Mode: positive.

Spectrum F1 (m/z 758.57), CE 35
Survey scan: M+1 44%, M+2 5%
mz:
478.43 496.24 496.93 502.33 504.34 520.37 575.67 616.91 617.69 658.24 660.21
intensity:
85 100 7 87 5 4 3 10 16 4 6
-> Best ion formula, uncertain: C42H81NO8P+. A better scan would help confirm this. Retention 2735 s.

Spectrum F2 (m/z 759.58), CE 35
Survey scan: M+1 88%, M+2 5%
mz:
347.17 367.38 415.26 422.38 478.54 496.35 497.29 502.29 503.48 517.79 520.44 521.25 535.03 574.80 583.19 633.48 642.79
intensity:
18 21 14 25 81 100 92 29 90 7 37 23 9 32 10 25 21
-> Best ion formula, uncertain: C42H81NO8P+. What was isolated is the M+1 isotope of that ion. Retention 2732 s.

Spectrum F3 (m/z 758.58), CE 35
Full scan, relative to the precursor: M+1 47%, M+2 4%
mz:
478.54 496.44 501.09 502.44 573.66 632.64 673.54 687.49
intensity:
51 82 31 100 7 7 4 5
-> Best ion formula, uncertain: C42H81NO8P+. Retention 2731 s.

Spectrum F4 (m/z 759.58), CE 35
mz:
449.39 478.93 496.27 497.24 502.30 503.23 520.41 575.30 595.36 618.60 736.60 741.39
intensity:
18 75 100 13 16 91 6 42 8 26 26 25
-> Best ion formula, uncertain: C42H81NO8P+. What was isolated is the M+1 isotope of that ion. Retention 2720 s.

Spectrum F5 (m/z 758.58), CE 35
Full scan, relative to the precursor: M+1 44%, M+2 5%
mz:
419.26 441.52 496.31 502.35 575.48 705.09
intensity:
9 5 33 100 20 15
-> Best ion formula, uncertain: C42H81NO8P+. Retention 2726 s.

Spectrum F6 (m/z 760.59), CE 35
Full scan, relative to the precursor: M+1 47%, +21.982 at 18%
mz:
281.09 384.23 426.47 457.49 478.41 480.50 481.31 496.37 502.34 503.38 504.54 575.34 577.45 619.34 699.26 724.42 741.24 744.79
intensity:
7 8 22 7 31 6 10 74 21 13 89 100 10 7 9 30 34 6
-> Best ion formula, uncertain: C42H83NO8P+. Retention 2748 s.

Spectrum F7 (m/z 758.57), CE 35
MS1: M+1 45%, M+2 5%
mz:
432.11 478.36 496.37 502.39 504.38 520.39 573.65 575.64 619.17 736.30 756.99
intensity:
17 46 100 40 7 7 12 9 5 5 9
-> Best ion formula, uncertain: C42H81NO8P+. Retention 2722 s.

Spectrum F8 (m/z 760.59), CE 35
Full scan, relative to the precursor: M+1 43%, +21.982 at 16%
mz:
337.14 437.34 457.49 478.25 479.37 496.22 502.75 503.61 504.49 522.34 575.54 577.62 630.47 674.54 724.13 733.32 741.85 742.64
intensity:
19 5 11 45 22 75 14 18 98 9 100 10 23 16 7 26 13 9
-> A weak lead: PC 34:1, C42H83NO8P, [M]+. Retention 2735 s.

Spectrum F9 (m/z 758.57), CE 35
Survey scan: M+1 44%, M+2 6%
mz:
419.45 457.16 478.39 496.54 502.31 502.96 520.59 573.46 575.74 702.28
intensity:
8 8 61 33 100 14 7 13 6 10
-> Best ion formula, uncertain: C42H81NO8P+. A better scan would help confirm this. Retention 2733 s.

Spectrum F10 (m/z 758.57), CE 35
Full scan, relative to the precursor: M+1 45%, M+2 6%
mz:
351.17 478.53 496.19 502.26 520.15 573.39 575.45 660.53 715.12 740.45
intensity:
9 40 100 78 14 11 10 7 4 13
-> Best ion formula, uncertain: C42H81NO8P+. A better scan would help confirm this. Retention 2725 s.

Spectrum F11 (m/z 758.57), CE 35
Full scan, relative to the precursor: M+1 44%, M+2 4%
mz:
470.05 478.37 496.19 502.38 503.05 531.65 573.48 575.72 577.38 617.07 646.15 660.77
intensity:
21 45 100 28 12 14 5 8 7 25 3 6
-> Best ion formula, uncertain: C42H81NO8P+. A better scan would help confirm this. Retention 2738 s.

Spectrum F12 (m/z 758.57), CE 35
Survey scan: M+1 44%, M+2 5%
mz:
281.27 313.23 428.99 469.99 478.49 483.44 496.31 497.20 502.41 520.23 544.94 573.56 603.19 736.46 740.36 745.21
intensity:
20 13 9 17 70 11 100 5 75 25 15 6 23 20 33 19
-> Best ion formula, uncertain: C42H81NO8P+. Retention 2736 s.

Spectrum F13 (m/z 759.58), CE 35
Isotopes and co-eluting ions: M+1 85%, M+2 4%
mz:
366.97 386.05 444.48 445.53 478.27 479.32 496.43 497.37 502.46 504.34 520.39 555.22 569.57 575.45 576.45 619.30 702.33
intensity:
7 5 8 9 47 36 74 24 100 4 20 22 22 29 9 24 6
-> Best ion formula, uncertain: C42H81NO8P+. Retention 2722 s.

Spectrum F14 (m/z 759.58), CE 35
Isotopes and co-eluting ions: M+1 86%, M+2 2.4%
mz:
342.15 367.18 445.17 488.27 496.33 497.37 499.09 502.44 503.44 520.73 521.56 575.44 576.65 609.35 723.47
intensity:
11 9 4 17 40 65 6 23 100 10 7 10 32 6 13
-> Best ion formula, uncertain: C42H81NO8P+. Retention 2733 s.

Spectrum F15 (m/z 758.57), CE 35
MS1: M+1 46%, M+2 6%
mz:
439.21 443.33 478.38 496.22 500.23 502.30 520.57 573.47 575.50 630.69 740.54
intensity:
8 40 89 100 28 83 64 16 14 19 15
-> Best ion formula, uncertain: C42H81NO8P+. A better scan would help confirm this. Retention 2730 s.

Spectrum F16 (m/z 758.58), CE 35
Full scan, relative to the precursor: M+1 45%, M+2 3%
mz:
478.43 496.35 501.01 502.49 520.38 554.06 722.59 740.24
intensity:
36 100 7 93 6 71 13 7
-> Best ion formula, uncertain: C42H81NO8P+. Retention 2728 s.

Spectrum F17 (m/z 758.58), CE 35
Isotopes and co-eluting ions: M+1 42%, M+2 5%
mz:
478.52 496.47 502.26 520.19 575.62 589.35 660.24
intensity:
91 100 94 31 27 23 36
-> Best ion formula, uncertain: C42H81NO8P+. A better scan would help confirm this. Retention 2723 s.

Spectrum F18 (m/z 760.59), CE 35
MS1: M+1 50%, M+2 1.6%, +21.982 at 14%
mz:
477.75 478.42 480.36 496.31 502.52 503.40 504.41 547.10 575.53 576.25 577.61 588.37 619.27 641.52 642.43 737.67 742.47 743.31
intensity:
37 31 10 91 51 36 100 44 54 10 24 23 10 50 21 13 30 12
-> Best ion formula, uncertain: C42H83NO8P+. Retention 2756 s.

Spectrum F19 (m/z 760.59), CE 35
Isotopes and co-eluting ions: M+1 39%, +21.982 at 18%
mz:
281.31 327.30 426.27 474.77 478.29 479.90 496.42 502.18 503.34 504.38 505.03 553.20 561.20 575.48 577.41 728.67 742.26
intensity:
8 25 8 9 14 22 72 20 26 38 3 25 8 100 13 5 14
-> A weak lead: PC 34:1, C42H83NO8P, [M]+. Retention 2727 s.

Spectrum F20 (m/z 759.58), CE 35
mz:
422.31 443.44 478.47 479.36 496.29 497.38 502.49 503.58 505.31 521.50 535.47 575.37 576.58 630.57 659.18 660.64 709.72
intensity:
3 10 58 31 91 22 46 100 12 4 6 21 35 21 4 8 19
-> Best ion formula, uncertain: C42H81NO8P+. What was isolated is the M+1 isotope of that ion. Retention 2727 s.

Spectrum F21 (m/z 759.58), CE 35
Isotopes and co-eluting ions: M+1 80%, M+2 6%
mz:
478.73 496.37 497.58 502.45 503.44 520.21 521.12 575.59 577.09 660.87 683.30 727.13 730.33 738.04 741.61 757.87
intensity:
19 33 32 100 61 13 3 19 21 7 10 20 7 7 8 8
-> Best ion formula, uncertain: C42H81NO8P+. Retention 2725 s.

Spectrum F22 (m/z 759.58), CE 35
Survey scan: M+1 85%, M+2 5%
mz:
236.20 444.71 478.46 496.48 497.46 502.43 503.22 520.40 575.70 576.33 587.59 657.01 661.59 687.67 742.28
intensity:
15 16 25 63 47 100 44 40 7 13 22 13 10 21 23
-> Best ion formula, uncertain: C42H81NO8P+. Retention 2730 s.

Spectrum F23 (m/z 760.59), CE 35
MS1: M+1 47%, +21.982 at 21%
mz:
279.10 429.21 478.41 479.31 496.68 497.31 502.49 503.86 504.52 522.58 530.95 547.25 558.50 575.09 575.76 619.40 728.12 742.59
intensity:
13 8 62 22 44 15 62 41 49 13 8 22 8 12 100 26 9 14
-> Best ion formula, uncertain: C42H83NO8P+. Retention 2733 s.

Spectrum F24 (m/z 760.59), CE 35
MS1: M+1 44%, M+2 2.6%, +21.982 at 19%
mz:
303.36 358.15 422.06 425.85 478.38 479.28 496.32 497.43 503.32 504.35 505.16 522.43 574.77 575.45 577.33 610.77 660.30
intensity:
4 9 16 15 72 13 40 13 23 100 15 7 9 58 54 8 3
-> Best ion formula, uncertain: C42H83NO8P+. Retention 2747 s.

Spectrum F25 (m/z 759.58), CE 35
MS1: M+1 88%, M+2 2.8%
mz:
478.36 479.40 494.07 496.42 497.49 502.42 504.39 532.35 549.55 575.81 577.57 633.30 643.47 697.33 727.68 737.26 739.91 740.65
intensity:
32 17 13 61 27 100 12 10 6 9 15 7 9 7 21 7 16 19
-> Best ion formula, uncertain: C42H81NO8P+. What was isolated is the M+1 isotope of that ion. Retention 2737 s.

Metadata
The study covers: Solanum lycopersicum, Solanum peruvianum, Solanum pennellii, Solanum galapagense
Mass spectrometer: LTQ-FT (Thermo Fisher Scientific)
Sample metadata: organism: Solanum lycopersicum; cultivar: Micro-Tom; tissue: fruit
Data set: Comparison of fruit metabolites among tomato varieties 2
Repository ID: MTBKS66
